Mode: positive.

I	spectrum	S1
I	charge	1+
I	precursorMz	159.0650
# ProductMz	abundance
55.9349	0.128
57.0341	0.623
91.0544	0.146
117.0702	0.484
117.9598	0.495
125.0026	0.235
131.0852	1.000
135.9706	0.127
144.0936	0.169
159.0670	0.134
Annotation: Ion formula probably C7H11O4+. A better scan would help confirm this. Eluted at 217 s.

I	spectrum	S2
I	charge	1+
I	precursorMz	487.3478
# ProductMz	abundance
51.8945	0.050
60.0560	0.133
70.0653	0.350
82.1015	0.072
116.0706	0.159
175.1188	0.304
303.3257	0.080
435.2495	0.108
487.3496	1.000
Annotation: Low-mass fragments fit 116.0706 C5H10NO2+, 70.0653 C4H8N+. Formula candidates: C24H47N4O6+ (score 0.11, explains 63%). Eluted at 213 s.

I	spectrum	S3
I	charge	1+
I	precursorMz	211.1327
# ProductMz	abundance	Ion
81.0700	0.464	C6H9+ loss of C6H10O3
91.0542	0.238	C7H7+ loss of C5H12O3
105.0698	0.381	C8H9+ loss of C4H10O3
119.0854	0.330	C9H11+ loss of C3H8O3
123.1167	0.263	C9H15+ loss of C3H4O3
147.1166	1.000	C11H15+ loss of CH2O2 + H2O
157.1014	0.270	C12H13+ loss of 3 H2O
165.1274	0.230	C11H17O+ loss of CH2O2
175.1115	0.250	C12H15O+ loss of 2 H2O
211.1315	0.412	precursor
Annotation: Tentatively the lipid FA 12:2;O2 (C12H20O4, [M+H-H2O]+). Estimated probability 0.50. Eluted at 201 s.

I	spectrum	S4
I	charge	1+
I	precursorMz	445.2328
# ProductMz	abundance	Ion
72.0810	0.555	C4H10N+
89.1075	0.021
137.0595	0.520	C8H9O2+
179.0701	0.167	C10H11O3+
249.1591	0.047	C14H21N2O2+ loss of C10H12O4
250.1434	1.000	C14H20NO3+ loss of C10H13NO3
251.1467	0.071
267.1698	0.729	C14H23N2O3+ loss of C10H10O3
268.1739	0.044
445.2328	0.224	precursor
Annotation: Tentatively JBIR-94, COc1cc(CCC(=O)NCCCCNC(=O)CCc2ccc(O)c(OC)c2)ccc1O (C24H32N2O6, [M+H]+). Class: Phenols. Estimated probability 0.70. Eluted at 204 s.
Candidates for C24H32N2O6 [M+H]+, with the chance of each: 70% JBIR-94, COc1cc(CCC(=O)NCCCCNC(=O)CCc2ccc(O)c(OC)c2)ccc1O; 30% something else

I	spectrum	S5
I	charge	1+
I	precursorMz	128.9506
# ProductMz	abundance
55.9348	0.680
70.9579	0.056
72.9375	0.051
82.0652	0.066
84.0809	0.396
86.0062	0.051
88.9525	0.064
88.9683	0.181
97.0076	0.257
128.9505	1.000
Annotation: Reads as inorganic or metal-containing ion. Estimated probability 0.80. Eluted at 209 s.

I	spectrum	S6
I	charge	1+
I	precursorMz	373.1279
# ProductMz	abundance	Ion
154.9755	0.052
179.9095	0.044
230.1560	0.064
253.0859	0.067	C16H13O3+ loss of C4H8O4
271.0960	0.220	C16H15O4+ loss of C4H6O3
281.0789	0.077
313.1068	0.883	C18H17O5+ loss of C2H4O2
314.1104	0.061
355.1162	1.000	C20H19O6+ loss of H2O
356.1218	0.096
Annotation: Ion C20H21O7+, likely [M+H]+ of C20H20O7; structure open. Estimated probability 0.88. Eluted at 216 s.

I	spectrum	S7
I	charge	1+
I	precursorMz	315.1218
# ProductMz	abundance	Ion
107.0490	0.312	C7H7O+
123.0437	0.140	C7H7O2+ loss of C11H12O3
133.0646	1.000	C9H9O+ loss of C9H10O4
145.0646	0.062	C10H9O+ loss of C8H10O4
149.0595	0.363	C9H9O2+ loss of C9H10O3
165.0544	0.061	C9H9O3+ loss of C9H10O2
279.1010	0.154	C18H15O3+ loss of 2 H2O
297.0750	0.047
297.1117	0.213	C18H17O4+ loss of H2O
315.1215	0.075	precursor
Annotation: Tentatively 6-Hydroxyenterolactone, O=C1OCC(Cc2cccc(O)c2)C1Cc1cc(O)ccc1O or a related isomer (C18H18O5, [M+H]+). Class: Furanoid lignans. Estimated probability 0.52. Eluted at 215 s.
Candidates for C18H18O5 [M+H]+, with the chance of each: 26% 5-Hydroxyenterolactone, O=C1OCC(Cc2cccc(O)c2)C1Cc1cc(O)cc(O)c1; 10% 4'-Hydroxyenterolactone, O=C1OCC(Cc2ccc(O)c(O)c2)C1Cc1cccc(O)c1; 8% 4-Hydroxyenterolactone, O=C1OCC(Cc2cccc(O)c2)C1Cc1ccc(O)c(O)c1; 4% 6'-Hydroxyenterolactone, O=C1OCC(Cc2cc(O)ccc2O)C1Cc1cccc(O)c1; 4% 6-Hydroxyenterolactone, O=C1OCC(Cc2cccc(O)c2)C1Cc1cc(O)ccc1O; 48% something else

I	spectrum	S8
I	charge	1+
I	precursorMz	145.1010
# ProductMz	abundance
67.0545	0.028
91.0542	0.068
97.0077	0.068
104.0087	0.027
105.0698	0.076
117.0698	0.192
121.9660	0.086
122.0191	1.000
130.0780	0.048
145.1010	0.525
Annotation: The ion is C11H13+. Much of the strong signal is not assigned to this ion. Eluted at 212 s.

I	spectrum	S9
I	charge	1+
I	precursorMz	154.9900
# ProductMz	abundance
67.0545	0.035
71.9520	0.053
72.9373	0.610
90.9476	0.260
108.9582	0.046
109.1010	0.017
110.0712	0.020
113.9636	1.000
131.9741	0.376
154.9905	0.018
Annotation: Reads as inorganic or metal-containing ion. Estimated probability 0.80. Eluted at 224 s.

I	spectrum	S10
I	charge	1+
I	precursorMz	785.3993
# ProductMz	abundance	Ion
70.0654	0.045	C4H8N+
84.0808	0.280	C5H10N+
132.0840	1.000	C6H14NS+
213.1234	0.090
240.2013	0.047
288.1354	0.143
387.2050	0.217
731.5861	0.052
Annotation: Ion C38H57N8O8S+, likely [M+H]+ of C38H56N8O8S; structure open. Estimated probability 0.76. Eluted at 214 s.
Candidates for C38H56N8O8S [M+H]+, with the chance of each: 10% CSCCC(C(=O)NC(CCC(N)=O)C(=O)NC(C(=O)NC(Cc1c[nH]c2ccccc12)C(=O)N1CCCC1C(=O)N1CCCC1C(=O)O)C(C)C)N(C)C (in silico); 90% something else

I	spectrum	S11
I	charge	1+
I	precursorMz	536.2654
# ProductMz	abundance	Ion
96.9266	0.064
123.9133	0.062
148.0039	0.476	C2H7NNaO3S+
256.8057	0.066
393.2404	0.096
411.2500	1.000	C24H36NaO4+ loss of C2H7NO3S
454.3865	0.079
504.2679	0.079
Annotation: [M+Na]+ of C26H43NO7S; probably CC(CCC(=O)NCCS(=O)(=O)O)C1CCC2C3C(O)CC4CC(=O)CCC4(C)C3CC(O)C12C or a near isomer. Class: Steroids and steroid derivatives. Estimated probability 0.77. Eluted at 210 s.
Candidates for C26H43NO7S [M+Na]+, with the chance of each: 28% CC(CCC(=O)NCCS(=O)(=O)O)C1CCC2C3C(O)CC4CC(=O)CCC4(C)C3CC(O)C12C; 72% something else

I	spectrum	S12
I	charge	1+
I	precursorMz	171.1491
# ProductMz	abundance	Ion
55.0547	0.111	C4H7+ loss of C5H12N2O
72.0445	0.598	C3H6NO+ loss of C6H13N
79.0542	0.072	C6H7+ loss of C3H12N2O
83.0856	0.220	C6H11+ loss of C3H8N2O
89.0708	0.938	C3H9N2O+ loss of C6H10
97.0073	0.073
97.1007	0.100	C7H13+ loss of C2H6N2O
130.9659	0.383
148.9770	0.700
171.1489	1.000	precursor
Annotation: Tentatively 3-Cyclohexyl-1,1-dimethylurea, CN(C)C(=O)NC1CCCCC1 (C9H18N2O, [M+H]+). Estimated probability 0.58. Eluted at 198 s.
Candidates for C9H18N2O [M+H]+, with the chance of each: 58% 3-Cyclohexyl-1,1-dimethylurea, CN(C)C(=O)NC1CCCCC1; 42% something else

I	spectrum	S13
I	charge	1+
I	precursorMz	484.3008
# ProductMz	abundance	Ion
95.0604	0.046	C5H7N2+
107.0859	0.028	C8H11+
110.0713	0.493	C5H8N3+
112.0868	0.032	C5H10N3+
148.0044	0.037
156.0764	0.485	C6H10N3O2+
193.1221	0.043	C12H17O2+
438.2939	0.171	C23H40N3O5+ loss of CH2O2
466.2909	0.039	C24H40N3O6+ loss of H2O
484.3016	1.000	precursor
Annotation: Ion C24H42N3O7+, likely [M+H]+ of C24H41N3O7; structure open. Class: Carboxylic acids and derivatives. Estimated probability 0.82. Eluted at 221 s.
Candidates for C24H41N3O7 [M+H]+, with the chance of each: 11% CC(CCCCCCCCCC(=O)NC(Cc1cnc[nH]1)C(=O)O)OC1OC(C)C(O)CC1O (in silico); 89% something else

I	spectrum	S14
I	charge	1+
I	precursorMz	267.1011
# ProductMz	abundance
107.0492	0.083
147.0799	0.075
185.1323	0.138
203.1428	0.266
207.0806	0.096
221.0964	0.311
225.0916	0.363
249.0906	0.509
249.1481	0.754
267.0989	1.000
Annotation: Mass differences fit H2O to 249.0906, C2H2O to 225.0916, CH2O2 to 221.0964, C2H4O2 to 207.0806. Low-mass fragments fit 107.0492 C7H7O+. Eluted at 205 s.

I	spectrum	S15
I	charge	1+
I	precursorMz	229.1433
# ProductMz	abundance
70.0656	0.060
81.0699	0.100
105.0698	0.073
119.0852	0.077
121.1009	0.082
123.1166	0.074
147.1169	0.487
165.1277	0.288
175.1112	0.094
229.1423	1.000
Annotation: Mass differences fit 3 H2O to 175.1112, CH2O2 + H2O to 165.1277. Low-mass fragments fit 165.1277 C11H17O+, 123.1166 C9H15+, 121.1009 C9H13+, 81.0699 C6H9+, 70.0656 C4H8N+. Eluted at 201 s.

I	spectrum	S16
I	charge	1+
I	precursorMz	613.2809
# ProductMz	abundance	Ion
126.0220	0.296	C2H8NO3S+
208.0638	0.119	C7H14NO4S+
209.1317	0.069
213.1640	0.085	C16H21+
227.1431	0.082	C16H19O+
319.2426	0.135	C24H31+
337.2527	0.525
462.2658	1.000
480.2787	0.442
498.2887	0.132
Annotation: Tentatively 3-Sulfocholyltaurine, CC(CCC(=O)NCCS(=O)(=O)O)C1CCC2C3C(O)CC4CC(OS(=O)(=O)O)CCC4(C)C3CC(O)C12C or a related isomer (C26H45NO10S2, [M+NH4]+). Estimated probability 0.52. Eluted at 218 s.
Candidates for C26H45NO10S2 [M+NH4]+, with the chance of each: 28% 3-Sulfocholyltaurine, CC(CCC(=O)NCCS(=O)(=O)O)C1CCC2C3C(O)CC4CC(OS(=O)(=O)O)CCC4(C)C3CC(O)C12C; 14% CC(CCC(=O)NCCS(=O)(=O)O)C1CCC2C3C(OS(=O)(=O)O)CC4CC(O)CCC4(C)C3CC(O)C12C; 3% CC(CCC(=O)NCCS(=O)(=O)O)C1CCC2C3C(O)CC4CC(O)CCC4(C)C3CC(OS(=O)(=O)O)C12C (in silico); 55% something else

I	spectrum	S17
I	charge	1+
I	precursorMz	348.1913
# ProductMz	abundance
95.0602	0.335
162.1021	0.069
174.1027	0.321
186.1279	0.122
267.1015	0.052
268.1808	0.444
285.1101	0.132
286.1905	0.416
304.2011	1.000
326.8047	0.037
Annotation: Mass differences fit CO2 to 304.2011. Formula candidates: C18H26N3O4+ (score 0.82, explains 87%). The first would be C18H25N3O4 as [M+H]+. Assuming C18H26N3O4+: fragments: 304.2011 C17H26N3O2+, 286.1905 C17H24N3O+, 268.1808 C17H22N3+, 186.1279 C13H16N+, 174.1027 C10H12N3+, 162.1021 C9H12N3+, 95.0602 C5H7N2+. Eluted at 197 s.

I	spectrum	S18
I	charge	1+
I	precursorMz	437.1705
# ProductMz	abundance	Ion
61.0864	0.120
72.0810	0.966	C4H10N+
78.9629	0.128
84.0808	0.208	C5H10N+
339.8256	0.165
378.0976	1.000	C21H16NO6+ loss of C3H9N
420.1454	0.945	C24H22NO6+ loss of NH3
Annotation: Ion formula probably C24H25N2O6+. Estimated probability 0.82. Eluted at 208 s.

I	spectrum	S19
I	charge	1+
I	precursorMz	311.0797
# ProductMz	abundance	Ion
68.0497	0.082	C4H6N+
108.0442	0.468	C6H6NO+
155.0687	0.062
156.0111	0.769	C6H6NO2S+ (piece *S(=O)(=O)c1ccc(N)cc1)
156.0765	1.000	C6H10N3O2+ (piece *Nc1cc(OC)nc(OC)n1)
157.0147	0.088
157.0806	0.108
218.0227	0.138	C6H8N3O4S+ (piece *S(=O)(=O)Nc1cc(OC)nc(OC)n1)
245.1028	0.204	C12H13N4O2+ loss of H2O2S
311.0798	0.947	precursor
Annotation: [M+H]+ of C12H14N4O4S, probably Sulfadimethoxine, COc1cc(NS(=O)(=O)c2ccc(N)cc2)nc(OC)n1. Estimated probability 0.79. Eluted at 218 s.
Candidates for C12H14N4O4S [M+H]+, with the chance of each: 79% Sulfadimethoxine, COc1cc(NS(=O)(=O)c2ccc(N)cc2)nc(OC)n1; 9% sulphamoprine, COc1cc(OC)nc(NS(=O)(=O)c2ccc(N)cc2)n1; 5% Sulfadoxine, COc1ncnc(NS(=O)(=O)c2ccc(N)cc2)c1OC; 7% something else

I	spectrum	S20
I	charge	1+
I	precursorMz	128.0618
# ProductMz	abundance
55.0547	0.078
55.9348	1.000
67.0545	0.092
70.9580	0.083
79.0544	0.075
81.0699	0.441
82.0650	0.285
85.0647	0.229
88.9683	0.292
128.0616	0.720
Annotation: Low-mass fragments fit 67.0545 C5H7+. Eluted at 202 s.

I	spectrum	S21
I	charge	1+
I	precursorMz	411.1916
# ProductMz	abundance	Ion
72.0812	0.017
89.1074	0.053	C4H13N2+
117.0335	0.027
145.0282	0.258	C9H5O2+
147.0439	0.340	C9H7O2+ coumaroyl acylium
177.0544	1.000	C10H9O3+ feruloyl acylium
178.0579	0.040
218.1177	0.052	C13H16NO2+ (piece *CCCCNC(=O)C=Cc1ccc(O)cc1)
235.1441	0.214	C13H19N2O2+ (piece *NCCCCNC(=O)C=Cc1ccc(O)cc1)
265.1544	0.192	C14H21N2O3+ loss of C9H6O2
Annotation: [M+H]+ of C23H26N2O5, probably COc1cc(C=CC(=O)NCCCCNC(=O)C=Cc2ccc(O)cc2)ccc1O. Estimated probability 0.73. Eluted at 223 s.
Candidates for C23H26N2O5 [M+H]+, with the chance of each: 73% COc1cc(C=CC(=O)NCCCCNC(=O)C=Cc2ccc(O)cc2)ccc1O; 4% Coumaroyl feruloylputrescine, COc1cc(C=CC(=O)N(CCCCN)C(=O)C=Cc2ccc(O)cc2)ccc1O; 23% something else

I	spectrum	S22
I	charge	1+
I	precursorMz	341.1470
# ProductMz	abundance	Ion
55.0548	0.049	C4H7+
72.0817	0.051
120.9410	0.061
130.0658	0.064	C9H8N+
217.0712	0.474	C10H12NNaO3+•
336.0009	0.087
341.1484	1.000	precursor
Annotation: Ion formula probably C17H22N2NaO4+. Estimated probability 0.72. Eluted at 212 s.

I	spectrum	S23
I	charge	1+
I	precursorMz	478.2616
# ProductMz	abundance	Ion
126.0218	1.000	C2H8NO3S+
133.1010	0.205	C10H13+
208.0633	0.208	C7H14NO4S+
211.1478	0.161	C16H19+
225.1640	0.179	C17H21+
229.1580	0.218	C16H21O+
243.1740	0.346	C17H23O+
335.2368	0.349	C24H31O+ loss of C2H9NO4S
353.2469	0.822	C24H33O2+ loss of C2H7NO3S
478.2607	0.495	precursor
Annotation: Ion C26H40NO5S+, likely [M+H-2H2O]+ of C26H43NO7S; structure open. Class: Steroids and steroid derivatives. Estimated probability 0.74. Eluted at 205 s.
Candidates, with the chance of each: 7% CC(CCC(=O)NCCS(=O)(=O)O)C1CCC2C3C=CC4CC(=O)CCC4(C)C3CC(O)C12C as [M+H-H2O]+ (in silico); 4% CC(CCC(=O)NCCS(=O)(=O)O)C1CCC2=C3CCC4CC(=O)CCC4(C)C3C=CC21C as [M+H]+ (in silico); 89% something else

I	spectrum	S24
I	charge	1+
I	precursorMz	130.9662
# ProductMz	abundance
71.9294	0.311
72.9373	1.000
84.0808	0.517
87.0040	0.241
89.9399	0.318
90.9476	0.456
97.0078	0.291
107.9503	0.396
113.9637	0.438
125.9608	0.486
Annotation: Reads as inorganic or metal-containing ion. Estimated probability 0.80. Eluted at 199 s.

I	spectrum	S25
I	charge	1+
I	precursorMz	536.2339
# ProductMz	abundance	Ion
71.9596	0.018
98.0862	0.021
99.9738	0.017
128.8550	0.017
245.1675	0.017
379.7741	0.019
421.7701	0.021
500.2123	0.133	C24H30N5O7+ loss of 2 H2O
518.2236	0.125	C24H32N5O8+ loss of H2O
536.2346	1.000	precursor
Annotation: Ion formula probably C24H34N5O9+. Estimated probability 0.56. Eluted at 217 s.
Candidates for C24H33N5O9 [M+H]+, with the chance of each: 6% Cc1cc2nc3c(=O)[nH]c(=O)nc-3n(CCCCCCC(=O)O)c2cc1NCC(O)C(O)C(O)C(O)CO; 5% Cc1cc2nc3c(=O)n(CCCCCCC(=O)O)c(=O)[nH]c3nc2cc1NCC(O)C(O)C(O)C(O)CO; 3% CC(C)C1NC(=O)C(CC(=O)O)NC(=O)C(Cc2ccc(O)cc2)N(C)C(=O)C(CO)NC(=O)CNC1=O (in silico); 86% something else

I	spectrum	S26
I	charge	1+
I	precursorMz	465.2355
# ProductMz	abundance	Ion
81.0698	0.078	C6H9+
107.0851	0.059	C8H11+
110.0710	0.099
129.1136	0.060
156.0765	0.208
266.2649	0.059
303.1948	0.089	C19H27O3+ loss of C6H7N2NaO2
309.2583	0.061	C23H33+ loss of C2HN2NaO5
405.9929	0.056
465.2362	1.000	precursor
Annotation: Ion C25H34N2NaO5+, likely [M+Na]+ of C25H34N2O5; structure open. This ion alone may not settle the call. Estimated probability 0.76. Eluted at 200 s.

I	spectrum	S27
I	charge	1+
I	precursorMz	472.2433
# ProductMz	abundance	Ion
73.0044	0.042
83.0347	0.045
98.8984	0.040
103.9874	0.038
180.1017	1.000	C10H14NO2+
181.1053	0.057
303.1696	0.252	C17H23N2O3+ loss of C8H11NO3
347.1588	0.235	C18H23N2O5+ loss of C7H11NO
367.3284	0.048
428.4807	0.044
Annotation: Ion formula probably C25H34N3O6+. This ion alone may not settle the call. Estimated probability 0.86. Eluted at 227 s.

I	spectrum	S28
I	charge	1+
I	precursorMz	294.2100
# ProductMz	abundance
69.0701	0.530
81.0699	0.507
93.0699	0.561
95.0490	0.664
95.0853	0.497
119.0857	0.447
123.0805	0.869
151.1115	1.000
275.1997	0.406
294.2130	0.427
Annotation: Low-mass fragments fit 93.0699 C7H9+, 81.0699 C6H9+, 69.0701 C5H9+. Eluted at 213 s.

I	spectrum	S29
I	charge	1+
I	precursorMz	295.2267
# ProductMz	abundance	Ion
81.0700	0.844	C6H9+
83.0854	0.307	C6H11+
93.0698	0.371	C7H9+
95.0855	0.323	C7H11+
107.0852	0.359	C8H11+ loss of C10H20O3
111.0803	0.356	C7H11O+ loss of C11H20O2
119.0854	0.362	C9H11+ loss of C9H20O3
121.1012	0.292	C9H13+ loss of C9H18O3
267.1015	1.000
277.2161	0.799	C18H29O2+ loss of H2O
Annotation: The ion is C18H31O3+. Estimated probability 1.00. Eluted at 210 s.

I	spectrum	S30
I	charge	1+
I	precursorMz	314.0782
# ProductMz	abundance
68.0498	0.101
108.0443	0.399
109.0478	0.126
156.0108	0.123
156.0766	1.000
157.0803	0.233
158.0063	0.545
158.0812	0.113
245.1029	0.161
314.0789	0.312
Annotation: Low-mass fragments fit 156.0766 C6H10N3O2+, 108.0443 C6H6NO+, 68.0498 C4H6N+. Eluted at 220 s.

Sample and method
Organism: Mus musculus
MS platform: Q Exactive
Study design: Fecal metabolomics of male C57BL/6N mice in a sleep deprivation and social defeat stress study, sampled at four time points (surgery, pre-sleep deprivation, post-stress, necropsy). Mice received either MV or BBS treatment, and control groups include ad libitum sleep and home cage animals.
Run details: treatment: BBS (control); material: stool; method: C18 reverse phase, positive mode, Q Exactive; sleep: sleep deprivation; extract: methanol-water (1:1); latitude and longitude as deposited: 42.06 N, 87.67 W; time: post stress; strain: C57BL/6N
Title: ONR Primary - Stool
Tags: sleep, GNPS, ONR, Stool, Metabolomics
MassIVE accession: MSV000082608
